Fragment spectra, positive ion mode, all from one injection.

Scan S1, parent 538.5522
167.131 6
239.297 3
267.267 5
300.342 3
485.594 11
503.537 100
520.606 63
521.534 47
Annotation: Likely inorganic or metal-containing ion. (p = 0.80). Retention time: 63.1 min.

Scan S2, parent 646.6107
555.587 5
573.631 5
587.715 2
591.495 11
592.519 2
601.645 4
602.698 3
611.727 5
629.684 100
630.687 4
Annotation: Likely inorganic or metal-containing ion. (p = 0.65). Retention time: 63.1 min.

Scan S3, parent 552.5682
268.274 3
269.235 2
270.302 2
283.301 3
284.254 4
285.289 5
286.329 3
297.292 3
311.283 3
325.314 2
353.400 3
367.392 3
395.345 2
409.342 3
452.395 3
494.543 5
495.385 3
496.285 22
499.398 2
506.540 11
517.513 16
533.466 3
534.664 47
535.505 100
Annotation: Best ion formula, uncertain: C36H74NO2+. A better scan would help confirm this. Some main peaks are unassigned, so the spectrum may be mixed. Retention time: 63.2 min.

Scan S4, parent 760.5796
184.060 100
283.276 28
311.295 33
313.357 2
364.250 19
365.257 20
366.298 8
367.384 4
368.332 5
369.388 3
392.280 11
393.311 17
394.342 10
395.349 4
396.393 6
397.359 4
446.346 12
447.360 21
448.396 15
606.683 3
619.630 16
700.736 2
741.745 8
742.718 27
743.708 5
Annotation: Best ion formula, uncertain: C42H83NO8P+. (p = 0.58). Retention time: 63.3 min.
Annotated peaks: m/z 448.396 C25H54NO5+; m/z 447.360 C25H52O4P+; m/z 394.342 C21H49NO3P+; m/z 393.311 C21H46O4P+; m/z 392.280 C23H38NO4+; m/z 366.298 C22H40NO3+; m/z 184.060 C8H10NO4+

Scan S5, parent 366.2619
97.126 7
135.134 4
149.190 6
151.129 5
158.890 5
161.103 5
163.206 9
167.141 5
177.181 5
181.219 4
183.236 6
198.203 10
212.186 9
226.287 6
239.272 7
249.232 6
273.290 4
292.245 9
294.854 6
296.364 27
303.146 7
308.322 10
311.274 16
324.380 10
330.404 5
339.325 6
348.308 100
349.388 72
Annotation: Best ion formula, uncertain: C21H36NO4+. A better scan would help confirm this. Retention time: 63.3 min.

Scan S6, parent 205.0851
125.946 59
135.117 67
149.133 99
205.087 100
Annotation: Best ion formula, uncertain: C12H13O3+. A better scan would help confirm this. Retention time: 63.3 min.

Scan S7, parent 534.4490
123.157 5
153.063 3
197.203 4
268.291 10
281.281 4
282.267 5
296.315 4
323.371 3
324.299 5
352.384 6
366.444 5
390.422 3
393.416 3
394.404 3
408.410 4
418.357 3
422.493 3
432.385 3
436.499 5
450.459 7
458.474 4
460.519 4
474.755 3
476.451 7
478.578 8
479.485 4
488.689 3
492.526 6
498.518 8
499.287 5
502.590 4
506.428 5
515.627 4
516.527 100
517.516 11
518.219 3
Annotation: Ion formula C33H60NO4+; adduct and structure open. A better scan would help confirm this. Retention time: 63.4 min.

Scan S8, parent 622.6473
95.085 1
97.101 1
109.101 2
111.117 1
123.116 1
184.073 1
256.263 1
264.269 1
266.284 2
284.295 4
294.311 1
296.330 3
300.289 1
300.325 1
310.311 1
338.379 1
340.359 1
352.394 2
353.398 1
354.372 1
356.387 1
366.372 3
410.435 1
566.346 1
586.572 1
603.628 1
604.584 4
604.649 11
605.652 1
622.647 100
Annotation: Best ion formula, uncertain: C41H84NO2+. A better scan would help confirm this. (p = 0.81). Retention time: 63.5 min.
Annotated peaks: m/z 622.647 precursor; m/z 410.435 C27H56NO+; m/z 366.372 C24H48NO+; m/z 356.387 C23H50NO+; m/z 354.372 C23H48NO+; m/z 352.394 C24H50N+; m/z 310.311 C20H40NO+; m/z 300.325 C19H42NO+; m/z 300.289 C18H38NO2+; m/z 296.330 C20H42N+; m/z 284.295 C18H38NO+; m/z 266.284 C18H36N+; m/z 256.263 C16H34NO+; m/z 123.116 C9H15+; m/z 111.117 C8H15+; m/z 109.101 C8H13+; m/z 97.101 C7H13+; m/z 95.085 C7H11+

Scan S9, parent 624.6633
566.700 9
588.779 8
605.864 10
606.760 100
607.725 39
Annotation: Ion formula C41H86NO2+; adduct and structure open. A better scan would help confirm this. Retention time: 63.5 min.

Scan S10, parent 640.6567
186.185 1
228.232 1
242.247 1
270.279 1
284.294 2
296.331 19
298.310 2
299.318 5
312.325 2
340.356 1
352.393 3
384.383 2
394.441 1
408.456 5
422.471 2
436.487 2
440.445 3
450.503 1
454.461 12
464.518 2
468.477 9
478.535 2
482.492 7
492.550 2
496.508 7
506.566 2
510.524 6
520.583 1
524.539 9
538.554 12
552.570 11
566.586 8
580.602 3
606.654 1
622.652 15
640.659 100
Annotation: Best ion formula, uncertain: C41H86NO3+. This ion alone may not settle the call. (p = 0.53). Retention time: 63.5 min.
Annotated peaks: m/z 640.659 precursor; m/z 580.602 C38H78NO2+; m/z 566.586 C37H76NO2+; m/z 552.570 C36H74NO2+; m/z 538.554 C35H72NO2+; m/z 524.539 C34H70NO2+; m/z 510.524 C33H68NO2+; m/z 506.566 C35H72N+; m/z 496.508 C32H66NO2+; m/z 492.550 C34H70N+; m/z 482.492 C31H64NO2+; m/z 478.535 C33H68N+; m/z 468.477 C30H62NO2+; m/z 464.518 C32H66N+; m/z 454.461 C29H60NO2+; m/z 450.503 C31H64N+; m/z 440.445 C28H58NO2+; m/z 436.487 C30H62N+; m/z 422.471 C29H60N+; m/z 408.456 C28H58N+; m/z 394.441 C27H56N+; m/z 384.383 C24H50NO2+; m/z 352.393 C24H50N+; m/z 340.356 C22H46NO+; m/z 312.325 C20H42NO+; m/z 298.310 C19H40NO+; m/z 296.331 C20H42N+; m/z 284.294 C18H38NO+; m/z 270.279 C17H36NO+; m/z 242.247 C15H32NO+; m/z 228.232 C14H30NO+; m/z 186.185 C11H24NO+

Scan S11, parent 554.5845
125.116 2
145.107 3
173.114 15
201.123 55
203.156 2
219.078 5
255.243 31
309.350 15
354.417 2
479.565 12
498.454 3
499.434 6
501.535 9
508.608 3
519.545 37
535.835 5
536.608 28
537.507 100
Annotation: Best ion formula, uncertain: C36H76NO2+. Some main peaks are unassigned, so the spectrum may be mixed. Retention time: 63.6 min.

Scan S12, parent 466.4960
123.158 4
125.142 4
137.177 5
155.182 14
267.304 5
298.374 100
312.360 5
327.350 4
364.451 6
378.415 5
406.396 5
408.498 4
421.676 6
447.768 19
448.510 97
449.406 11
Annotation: Best ion formula, uncertain: C31H64NO+. A better scan would help confirm this. Retention time: 63.6 min.

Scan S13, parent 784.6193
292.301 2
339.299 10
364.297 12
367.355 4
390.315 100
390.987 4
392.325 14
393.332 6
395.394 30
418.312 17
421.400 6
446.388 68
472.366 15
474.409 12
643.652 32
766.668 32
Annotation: Best ion formula, uncertain: C45H87NO7P+. A better scan would help confirm this. (p = 0.75). Retention time: 63.6 min.
Annotated peaks: m/z 392.325 C25H44O3+•; m/z 390.315 C28H40N+; m/z 364.297 C19H43NO3P+

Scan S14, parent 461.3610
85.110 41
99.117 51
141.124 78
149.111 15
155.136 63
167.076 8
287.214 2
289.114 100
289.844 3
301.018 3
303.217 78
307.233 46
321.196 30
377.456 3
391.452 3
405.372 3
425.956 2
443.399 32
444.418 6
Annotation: Ion formula C29H49O4+; adduct and structure open. A better scan would help confirm this. Some main peaks are unassigned, so the spectrum may be mixed. Retention time: 63.7 min.

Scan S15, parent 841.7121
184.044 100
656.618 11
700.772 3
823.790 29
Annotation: Best ion formula, uncertain: C49H98N2O6P+. A better scan would help confirm this. Retention time: 63.7 min.

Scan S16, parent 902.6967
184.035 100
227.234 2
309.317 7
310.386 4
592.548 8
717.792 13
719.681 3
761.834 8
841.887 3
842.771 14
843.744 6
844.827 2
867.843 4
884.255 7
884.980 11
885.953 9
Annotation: Best ion formula, uncertain: C54H97NO7P+. A better scan would help confirm this. Retention time: 63.7 min.

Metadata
Species: Homo sapiens
Acquired on: LTQ Orbitrap Velos
Treatment: mock infection
Extract: MPLEx chloroform phase (lipids)
Time: 12 h
Material: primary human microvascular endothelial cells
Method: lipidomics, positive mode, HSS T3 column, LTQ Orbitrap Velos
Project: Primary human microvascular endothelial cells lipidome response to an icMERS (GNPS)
